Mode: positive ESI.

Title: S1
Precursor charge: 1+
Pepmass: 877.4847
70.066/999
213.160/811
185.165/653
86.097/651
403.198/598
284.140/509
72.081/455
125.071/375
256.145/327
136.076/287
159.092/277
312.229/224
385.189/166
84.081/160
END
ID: [M+H]+ of C45H64N8O10; probably Spinorphin, CC(C)CC(N)C(=O)NC(C(=O)NC(C(=O)NC(Cc1ccc(O)cc1)C(=O)N1CCCC1C(=O)NC(Cc1c[nH]c2ccccc12)C(=O)NC(C(=O)O)C(C)O)C(C)C)C(C)C or a near isomer. Likely class: Polypeptides. Estimated probability 0.72. It comes off at 216 s.
Peak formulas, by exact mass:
- 70.066 C4H8N+
- 72.081 C4H10N+
- 84.081 C5H10N+
- 86.097 C5H12N+
- 125.071 C6H9N2O+
- 136.076 C8H10NO+
- 159.092 C10H11N2+
- 185.165 C10H21N2O+
- 213.160 C11H21N2O2+
- 256.145 C15H18N3O+
- 284.140 C16H18N3O2+
- 312.229 C16H30N3O3+
Ranked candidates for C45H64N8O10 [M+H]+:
- Spinorphin, CC(C)CC(N)C(=O)NC(C(=O)NC(C(=O)NC(Cc1ccc(O)cc1)C(=O)N1CCCC1C(=O)NC(Cc1c[nH]c2ccccc12)C(=O)NC(C(=O)O)C(C)O)C(C)C)C(C)C, p=72%
- not listed, p=28%

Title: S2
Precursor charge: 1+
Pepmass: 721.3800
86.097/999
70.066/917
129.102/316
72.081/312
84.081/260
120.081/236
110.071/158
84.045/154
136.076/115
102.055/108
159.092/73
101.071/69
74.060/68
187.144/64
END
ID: Small ions: 159.092 C10H11N2+, 136.076 C8H10NO+, 120.081 C8H10N+, 110.071 C5H8N3+, 102.055 C4H8NO2+, 101.071 C4H9N2O+, 86.097 C5H12N+, 84.081 C5H10N+, 84.045 C4H6NO+, 74.060 C3H8NO+, 72.081 C4H10N+, 70.066 C4H8N+. It comes off at 205 s.

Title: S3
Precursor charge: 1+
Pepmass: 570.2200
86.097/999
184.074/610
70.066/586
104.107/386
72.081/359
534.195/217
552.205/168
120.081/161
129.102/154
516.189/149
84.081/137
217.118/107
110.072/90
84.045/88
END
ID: Candidate ion formulas, none certain: C27H32N5O9+ (87% of fragment height). Neutral losses: 3 H2O to 516.189. Small ions: 120.081 C8H10N+, 110.072 C5H8N3+, 104.107 C5H14NO+, 86.097 C5H12N+, 84.081 C5H10N+, 84.045 C4H6NO+, 72.081 C4H10N+, 70.066 C4H8N+. It comes off at 223 s.

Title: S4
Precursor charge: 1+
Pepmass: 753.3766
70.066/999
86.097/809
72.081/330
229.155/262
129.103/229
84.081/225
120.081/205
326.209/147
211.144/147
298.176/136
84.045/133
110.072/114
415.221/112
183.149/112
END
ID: Tentative composition C33H53N8O12+. This spectrum alone may not be enough to confirm it. Estimated probability 0.62. It comes off at 222 s.
Peak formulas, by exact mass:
- 70.066 C4H8N+
- 72.081 C4H10N+
- 84.045 C4H6NO+
- 84.081 C5H10N+
- 86.097 C5H12N+
- 110.072 C5H8N3+
- 120.081 C8H10N+
- 183.149 C10H19N2O+
- 211.144 C11H19N2O2+
- 229.155 C11H21N2O3+
- 298.176 C14H24N3O4+
- 415.221 C19H27N8O3+

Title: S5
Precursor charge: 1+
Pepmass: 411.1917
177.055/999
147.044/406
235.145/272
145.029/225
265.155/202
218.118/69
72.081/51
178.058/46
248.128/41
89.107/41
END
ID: [M+H]+ of C23H26N2O5, probably COc1cc(C=CC(=O)NCCCCNC(=O)C=Cc2ccc(O)cc2)ccc1O. Likely class: Cinnamic acids and derivatives. Estimated probability 0.73. It comes off at 221 s.
Peak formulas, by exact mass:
- 72.081 C4H10N+
- 89.107 C4H13N2+
- 145.029 C9H5O2+
- 147.044 C9H7O2+ coumaroyl acylium
- 177.055 C10H9O3+ feruloyl acylium
- 218.118 C13H16NO2+ from *CCCCNC(=O)C=Cc1ccc(O)cc1
- 235.145 C13H19N2O2+ from *NCCCCNC(=O)C=Cc1ccc(O)cc1
- 248.128 C14H18NO3+ from *CCCCNC(=O)C=Cc1ccc(O)c(OC)c1
- 265.155 C14H21N2O3+
Ranked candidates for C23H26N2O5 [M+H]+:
- COc1cc(C=CC(=O)NCCCCNC(=O)C=Cc2ccc(O)cc2)ccc1O, p=73%
- Coumaroyl feruloylputrescine, COc1cc(C=CC(=O)N(CCCCN)C(=O)C=Cc2ccc(O)cc2)ccc1O, p=4%
- not listed, p=23%

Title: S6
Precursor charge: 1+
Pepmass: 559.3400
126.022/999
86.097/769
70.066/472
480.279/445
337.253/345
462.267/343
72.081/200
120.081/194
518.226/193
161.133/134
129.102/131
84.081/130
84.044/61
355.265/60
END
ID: Small ions: 161.133 C12H17+, 120.081 C8H10N+, 86.097 C5H12N+, 84.081 C5H10N+, 84.044 C4H6NO+, 72.081 C4H10N+, 70.066 C4H8N+. It comes off at 224 s.

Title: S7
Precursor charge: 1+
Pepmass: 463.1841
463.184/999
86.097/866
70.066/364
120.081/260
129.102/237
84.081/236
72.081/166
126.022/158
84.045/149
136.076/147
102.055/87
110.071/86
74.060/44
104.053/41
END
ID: Tentatively Diferuloyl putrescine, COc1cc(C=CC(=O)NCCCCNC(=O)C=Cc2ccc(O)c(OC)c2)ccc1O (C24H28N2O6, [M+Na]+). Likely class: Cinnamic acids and derivatives. Estimated probability 0.65. It comes off at 211 s.
Peak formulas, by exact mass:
- 70.066 C4H8N+
- 72.081 C4H10N+
- 74.060 C3H8NO+
- 84.045 C4H6NO+
- 84.081 C5H10N+
- 86.097 C5H12N+
- 102.055 C4H8NO2+
- 120.081 C8H10N+
- 136.076 C8H10NO+
- 463.184 C24H28N2NaO6+ (precursor)
Ranked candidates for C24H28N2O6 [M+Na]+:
- Diferuloyl putrescine, COc1cc(C=CC(=O)NCCCCNC(=O)C=Cc2ccc(O)c(OC)c2)ccc1O, p=65%
- COc1ccc(C=CC(=O)NCCCCNC(=O)C=Cc2ccc(OC)c(O)c2)cc1O, p=5%
- not listed, p=30%

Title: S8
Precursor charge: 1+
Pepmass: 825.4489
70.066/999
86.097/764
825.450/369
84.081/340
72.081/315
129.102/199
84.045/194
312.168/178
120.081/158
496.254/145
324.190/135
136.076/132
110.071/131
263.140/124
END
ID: Tentative composition C41H61N8O10+. This scan alone may not settle the call. Estimated probability 0.70. It comes off at 217 s.
Peak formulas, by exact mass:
- 70.066 C4H8N+
- 72.081 C4H10N+
- 84.045 C4H6NO+
- 84.081 C5H10N+
- 86.097 C5H12N+
- 110.071 C5H8N3+
- 120.081 C8H10N+
- 136.076 C8H10NO+
- 263.140 C14H19N2O3+
- 312.168 C15H24N2O5+•
- 825.450 C41H61N8O10+ (precursor)

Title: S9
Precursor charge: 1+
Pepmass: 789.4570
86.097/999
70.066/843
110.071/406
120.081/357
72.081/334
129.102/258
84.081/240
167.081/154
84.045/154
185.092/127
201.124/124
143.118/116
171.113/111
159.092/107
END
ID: Small ions: 171.113 C8H15N2O2+, 159.092 C10H11N2+, 143.118 C7H15N2O+, 120.081 C8H10N+, 110.071 C5H8N3+, 86.097 C5H12N+, 84.081 C5H10N+, 84.045 C4H6NO+, 72.081 C4H10N+, 70.066 C4H8N+. It comes off at 209 s.

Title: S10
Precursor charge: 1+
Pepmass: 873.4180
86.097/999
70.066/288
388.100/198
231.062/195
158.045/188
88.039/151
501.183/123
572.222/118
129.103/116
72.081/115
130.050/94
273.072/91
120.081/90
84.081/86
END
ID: Small ions: 158.045 C6H8NO4+, 130.050 C5H8NO3+, 120.081 C8H10N+, 88.039 C3H6NO2+, 86.097 C5H12N+, 84.081 C5H10N+, 72.081 C4H10N+, 70.066 C4H8N+. It comes off at 223 s.

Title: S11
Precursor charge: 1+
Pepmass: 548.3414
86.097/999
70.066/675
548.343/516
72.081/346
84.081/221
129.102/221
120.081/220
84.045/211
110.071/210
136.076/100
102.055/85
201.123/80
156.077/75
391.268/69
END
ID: Tentative composition C26H47N5NaO6+. Another ion of the same compound would help confirm this. Estimated probability 0.90. It comes off at 218 s.
Peak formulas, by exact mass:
- 70.066 C4H8N+
- 72.081 C4H10N+
- 84.045 C4H6NO+
- 84.081 C5H10N+
- 86.097 C5H12N+
- 102.055 C4H8NO2+
- 110.071 C5H8N3+
- 120.081 C8H10N+
- 136.076 C8H10NO+
- 156.077 C6H10N3O2+
- 201.123 C9H17N2O3+
- 391.268 C19H36N4NaO3+
- 548.343 C26H47N5NaO6+ (precursor)

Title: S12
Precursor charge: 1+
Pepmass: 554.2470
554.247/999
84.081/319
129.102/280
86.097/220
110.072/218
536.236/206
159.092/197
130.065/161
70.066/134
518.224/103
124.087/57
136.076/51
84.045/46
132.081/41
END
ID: Candidate ion formulas, none certain: C27H37N3NaO8+ (92% of fragment height). Neutral losses: H2O to 536.236. Small ions: 159.092 C10H11N2+, 136.076 C8H10NO+, 132.081 C9H10N+, 130.065 C9H8N+, 124.087 C6H10N3+, 110.072 C5H8N3+, 86.097 C5H12N+, 84.081 C5H10N+, 84.045 C4H6NO+, 70.066 C4H8N+. It comes off at 227 s.

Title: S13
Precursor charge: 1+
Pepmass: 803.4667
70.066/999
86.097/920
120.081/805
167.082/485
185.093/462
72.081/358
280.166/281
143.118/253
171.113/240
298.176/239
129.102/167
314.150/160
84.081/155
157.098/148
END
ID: Tentative composition C39H63N8O10+. Estimated probability 0.59. It comes off at 219 s.
Peak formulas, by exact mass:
- 70.066 C4H8N+
- 72.081 C4H10N+
- 84.081 C5H10N+
- 86.097 C5H12N+
- 120.081 C8H10N+
- 143.118 C7H15N2O+
- 157.098 C7H13N2O2+
- 167.082 C8H11N2O2+
- 171.113 C8H15N2O2+
- 185.093 C8H13N2O3+
- 280.166 C14H22N3O3+
- 298.176 C14H24N3O4+
- 314.150 C17H20N3O3+

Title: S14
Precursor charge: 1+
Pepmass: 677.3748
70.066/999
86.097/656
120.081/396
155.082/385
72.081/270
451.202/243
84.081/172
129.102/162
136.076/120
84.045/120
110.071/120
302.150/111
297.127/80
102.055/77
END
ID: Small ions: 155.082 C7H11N2O2+, 136.076 C8H10NO+, 120.081 C8H10N+, 110.071 C5H8N3+, 102.055 C4H8NO2+, 86.097 C5H12N+, 84.081 C5H10N+, 84.045 C4H6NO+, 72.081 C4H10N+, 70.066 C4H8N+. It comes off at 213 s.

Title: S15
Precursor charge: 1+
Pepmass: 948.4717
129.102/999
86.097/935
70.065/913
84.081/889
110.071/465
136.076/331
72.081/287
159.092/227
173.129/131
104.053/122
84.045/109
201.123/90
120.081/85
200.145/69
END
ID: Small ions: 173.129 C8H17N2O2+, 159.092 C10H11N2+, 136.076 C8H10NO+, 120.081 C8H10N+, 110.071 C5H8N3+, 86.097 C5H12N+, 84.081 C5H10N+, 84.045 C4H6NO+, 72.081 C4H10N+, 70.065 C4H8N+. It comes off at 223 s.

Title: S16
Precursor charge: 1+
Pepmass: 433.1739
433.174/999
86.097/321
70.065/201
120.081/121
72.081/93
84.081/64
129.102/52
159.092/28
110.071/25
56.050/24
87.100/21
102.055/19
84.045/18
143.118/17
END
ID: Tentative composition C23H26N2NaO5+. Estimated probability 0.70. It comes off at 213 s.
Peak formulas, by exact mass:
- 56.050 C3H6N+
- 70.065 C4H8N+
- 72.081 C4H10N+
- 84.045 C4H6NO+
- 84.081 C5H10N+
- 86.097 C5H12N+
- 102.055 C4H8NO2+
- 120.081 C8H10N+
- 143.118 C7H15N2O+
- 159.092 C10H11N2+
- 433.174 C23H26N2NaO5+ (precursor)

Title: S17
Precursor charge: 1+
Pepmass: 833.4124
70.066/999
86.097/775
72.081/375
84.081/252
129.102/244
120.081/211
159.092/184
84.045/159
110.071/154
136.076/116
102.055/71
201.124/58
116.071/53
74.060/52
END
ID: Small ions: 159.092 C10H11N2+, 136.076 C8H10NO+, 120.081 C8H10N+, 116.071 C5H10NO2+, 110.071 C5H8N3+, 102.055 C4H8NO2+, 86.097 C5H12N+, 84.081 C5H10N+, 84.045 C4H6NO+, 74.060 C3H8NO+, 72.081 C4H10N+, 70.066 C4H8N+. It comes off at 207 s.

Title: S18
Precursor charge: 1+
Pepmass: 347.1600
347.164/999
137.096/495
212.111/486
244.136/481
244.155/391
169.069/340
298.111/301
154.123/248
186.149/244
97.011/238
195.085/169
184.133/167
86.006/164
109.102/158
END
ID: Small ions: 154.123 C9H16NO+, 137.096 C9H13O+, 109.102 C8H13+. It comes off at 223 s.

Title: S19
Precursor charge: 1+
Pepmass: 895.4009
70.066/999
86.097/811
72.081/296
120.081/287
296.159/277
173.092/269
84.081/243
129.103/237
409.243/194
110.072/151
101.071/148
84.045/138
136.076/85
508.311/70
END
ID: Small ions: 173.092 C7H13N2O3+, 136.076 C8H10NO+, 120.081 C8H10N+, 110.072 C5H8N3+, 101.071 C4H9N2O+, 86.097 C5H12N+, 84.081 C5H10N+, 84.045 C4H6NO+, 72.081 C4H10N+, 70.066 C4H8N+. It comes off at 221 s.

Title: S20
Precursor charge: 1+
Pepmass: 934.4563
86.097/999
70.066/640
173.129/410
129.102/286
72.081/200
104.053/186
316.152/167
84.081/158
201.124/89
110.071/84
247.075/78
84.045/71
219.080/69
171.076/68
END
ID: Small ions: 173.129 C8H17N2O2+, 171.076 C7H11N2O3+, 110.071 C5H8N3+, 86.097 C5H12N+, 84.081 C5H10N+, 84.045 C4H6NO+, 72.081 C4H10N+, 70.066 C4H8N+. It comes off at 205 s.

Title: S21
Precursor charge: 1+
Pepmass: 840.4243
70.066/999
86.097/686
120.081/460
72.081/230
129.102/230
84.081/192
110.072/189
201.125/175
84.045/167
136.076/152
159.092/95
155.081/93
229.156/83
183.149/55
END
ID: Small ions: 159.092 C10H11N2+, 155.081 C7H11N2O2+, 136.076 C8H10NO+, 120.081 C8H10N+, 110.072 C5H8N3+, 86.097 C5H12N+, 84.081 C5H10N+, 84.045 C4H6NO+, 72.081 C4H10N+, 70.066 C4H8N+. It comes off at 206 s.

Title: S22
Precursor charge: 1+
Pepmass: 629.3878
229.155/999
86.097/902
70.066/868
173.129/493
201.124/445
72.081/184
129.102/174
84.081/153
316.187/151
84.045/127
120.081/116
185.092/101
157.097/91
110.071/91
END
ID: Likely formula C29H52N6O9 ([M+H]+, ion C29H53N6O9+). Estimated probability 0.80. It comes off at 208 s.
Peak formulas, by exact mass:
- 70.066 C4H8N+
- 72.081 C4H10N+
- 84.045 C4H6NO+
- 84.081 C5H10N+
- 86.097 C5H12N+
- 110.071 C5H8N3+
- 120.081 C8H10N+
- 157.097 C7H13N2O2+
- 173.129 C8H17N2O2+
- 185.092 C8H13N2O3+
- 201.124 C9H17N2O3+
- 229.155 C11H21N2O3+
- 316.187 C14H26N3O5+

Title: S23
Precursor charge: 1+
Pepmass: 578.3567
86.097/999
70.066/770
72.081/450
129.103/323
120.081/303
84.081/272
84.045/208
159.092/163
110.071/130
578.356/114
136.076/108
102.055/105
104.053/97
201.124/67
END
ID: Candidate ion formulas, none certain: C29H48N5O7+ (91% of fragment height). Small ions: 159.092 C10H11N2+, 136.076 C8H10NO+, 120.081 C8H10N+, 110.071 C5H8N3+, 102.055 C4H8NO2+, 86.097 C5H12N+, 84.081 C5H10N+, 84.045 C4H6NO+, 72.081 C4H10N+, 70.066 C4H8N+. It comes off at 208 s.

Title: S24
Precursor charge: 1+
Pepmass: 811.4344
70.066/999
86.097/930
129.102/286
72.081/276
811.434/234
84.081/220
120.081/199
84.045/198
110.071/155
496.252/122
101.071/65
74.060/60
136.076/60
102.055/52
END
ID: Likely formula C38H60N8O10 ([M+Na]+, ion C38H60N8NaO10+). Another ion of the same compound would help confirm this. Estimated probability 0.75. It comes off at 205 s.
Peak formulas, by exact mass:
- 70.066 C4H8N+
- 72.081 C4H10N+
- 74.060 C3H8NO+
- 84.045 C4H6NO+
- 84.081 C5H10N+
- 86.097 C5H12N+
- 101.071 C4H9N2O+
- 102.055 C4H8NO2+
- 110.071 C5H8N3+
- 120.081 C8H10N+
- 136.076 C8H10NO+
- 811.434 C38H60N8NaO10+ (precursor)

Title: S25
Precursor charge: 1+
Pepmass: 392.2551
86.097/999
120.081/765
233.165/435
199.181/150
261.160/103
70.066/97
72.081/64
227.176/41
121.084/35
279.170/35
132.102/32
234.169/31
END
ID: [M+H]+ of C21H33N3O4; a weak lead is Leu-Ile-Phe, CCC(C)C(NC(=O)C(N)CC(C)C)C(=O)NC(Cc1ccccc1)C(=O)O or something close to it. Likely class: Polypeptides. Estimated probability 0.52. It comes off at 204 s.
Peak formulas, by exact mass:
- 70.066 C4H8N+
- 72.081 C4H10N+
- 86.097 C5H12N+
- 120.081 C8H10N+
- 199.181 C11H23N2O+
- 227.176 C12H23N2O2+
- 233.165 C14H21N2O+
- 261.160 C15H21N2O2+
Ranked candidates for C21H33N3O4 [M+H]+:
- Leu-Leu-Phe, CC(C)CC(N)C(=O)NC(CC(C)C)C(=O)NC(Cc1ccccc1)C(=O)O, p=14%
- Ile-Leu-Phe, CCC(C)C(N)C(=O)NC(CC(C)C)C(=O)NC(Cc1ccccc1)C(=O)O, p=5%
- Ile-Ile-Phe, CCC(C)C(N)C(=O)NC(C(=O)NC(Cc1ccccc1)C(=O)O)C(C)CC, p=4%
- Leu-Ile-Phe, CCC(C)C(NC(=O)C(N)CC(C)C)C(=O)NC(Cc1ccccc1)C(=O)O, p=3%
- not listed, p=74%

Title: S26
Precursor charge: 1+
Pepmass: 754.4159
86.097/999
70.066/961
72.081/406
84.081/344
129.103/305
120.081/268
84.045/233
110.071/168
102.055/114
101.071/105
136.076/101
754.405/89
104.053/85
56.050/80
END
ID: Small ions: 136.076 C8H10NO+, 120.081 C8H10N+, 110.071 C5H8N3+, 102.055 C4H8NO2+, 101.071 C4H9N2O+, 86.097 C5H12N+, 84.081 C5H10N+, 84.045 C4H6NO+, 72.081 C4H10N+, 70.066 C4H8N+, 56.050 C3H6N+. It comes off at 212 s.

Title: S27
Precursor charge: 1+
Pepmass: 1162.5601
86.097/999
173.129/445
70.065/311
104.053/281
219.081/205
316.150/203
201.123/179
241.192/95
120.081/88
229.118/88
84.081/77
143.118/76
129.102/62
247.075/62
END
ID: Small ions: 173.129 C8H17N2O2+, 143.118 C7H15N2O+, 120.081 C8H10N+, 86.097 C5H12N+, 84.081 C5H10N+, 70.065 C4H8N+. It comes off at 225 s.

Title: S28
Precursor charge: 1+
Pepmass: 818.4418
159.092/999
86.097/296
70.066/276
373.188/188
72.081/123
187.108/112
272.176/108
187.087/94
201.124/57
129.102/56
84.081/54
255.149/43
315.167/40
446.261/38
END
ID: Tentative composition C38H60N9O11+. Estimated probability 0.53. It comes off at 207 s.
Peak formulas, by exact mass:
- 70.066 C4H8N+
- 72.081 C4H10N+
- 84.081 C5H10N+
- 86.097 C5H12N+
- 159.092 C10H11N2+
- 187.087 C11H11N2O+
- 187.108 C8H15N2O3+
- 201.124 C9H17N2O3+
- 272.176 C16H22N3O+

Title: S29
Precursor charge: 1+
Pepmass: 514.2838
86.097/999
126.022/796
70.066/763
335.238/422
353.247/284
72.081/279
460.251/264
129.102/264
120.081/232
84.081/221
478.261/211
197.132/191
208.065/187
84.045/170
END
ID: Likely formula C26H43NO7S ([M+H]+, ion C26H44NO7S+). Likely class: Steroids and steroid derivatives. Estimated probability 0.90. It comes off at 220 s.
Peak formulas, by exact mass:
- 70.066 C4H8N+
- 72.081 C4H10N+
- 84.045 C4H6NO+
- 84.081 C5H10N+
- 86.097 C5H12N+
- 120.081 C8H10N+
- 126.022 C2H8NO3S+
- 197.132 C15H17+
- 208.065 C7H14NO4S+
- 335.238 C24H31O+
- 460.251 C26H38NO4S+
- 478.261 C26H40NO5S+
Ranked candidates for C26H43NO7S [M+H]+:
- 7-oxo-taurodeoxycholate, CC(CCC(=O)NCCS(=O)(=O)O)C1CCC2C3C(=O)CC4CC(O)CCC4(C)C3CC(O)C12C, p=18%
- CC(CCC(=O)NCCS(=O)(=O)O)C1CCC2C3C(=O)C(O)C4CC(O)CCC4(C)C3CCC12C (in silico), p=4%
- CC(CCC(=O)NCCS(=O)(=O)O)C1CC(O)C2=C3CCC4CC(O)CCC4(C)C3CC(O)C21C (in silico), p=3%
- not listed, p=75%

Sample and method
Organism: Mus musculus
Acquired on: Q Exactive
Extract: methanol-water (1:1)
Method: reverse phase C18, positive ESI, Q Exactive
Material: stomach
Study: ABX 3D Mouse Plates 1-16
Repository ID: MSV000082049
